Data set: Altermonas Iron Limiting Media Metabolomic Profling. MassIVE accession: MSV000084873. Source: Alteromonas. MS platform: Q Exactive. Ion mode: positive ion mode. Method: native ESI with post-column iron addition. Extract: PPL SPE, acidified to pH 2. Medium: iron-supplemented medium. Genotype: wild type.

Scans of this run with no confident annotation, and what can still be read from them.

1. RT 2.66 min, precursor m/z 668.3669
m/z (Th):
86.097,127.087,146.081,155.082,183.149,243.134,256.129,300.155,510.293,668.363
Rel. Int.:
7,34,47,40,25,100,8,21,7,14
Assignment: Low-mass fragments fit 155.082 C7H11N2O2+, 146.081 C6H12NO3+, 127.087 C6H11N2O+, 86.097 C5H12N+. No confident formula. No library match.

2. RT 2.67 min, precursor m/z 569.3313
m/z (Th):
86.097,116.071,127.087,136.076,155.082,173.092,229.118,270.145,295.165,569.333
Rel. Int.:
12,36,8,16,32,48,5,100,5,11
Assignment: Ion C26H45N6O8+, likely [M+H]+ of C26H44N6O8; structure open. Class: Polypeptides.
Peak assignments: 569.333 precursor | 295.165 C15H23N2O4+ | 270.145 C12H20N3O4+ | 229.118 C10H17N2O4+ | 173.092 C7H13N2O3+ | 155.082 C7H11N2O2+ | 136.076 C8H10NO+ | 127.087 C6H11N2O+ | 116.071 C5H10NO2+ | 86.097 C5H12N+

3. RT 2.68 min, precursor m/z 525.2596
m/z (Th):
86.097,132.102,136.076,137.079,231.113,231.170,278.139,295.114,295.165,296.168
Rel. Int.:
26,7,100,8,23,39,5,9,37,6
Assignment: Low-mass fragments fit 136.076 C8H10NO+, 132.102 C6H14NO2+, 86.097 C5H12N+. Often a marker: 136.076 (tyrosine immonium), 86.097 (leucine or isoleucine immonium); isomers are possible. No confident formula. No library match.
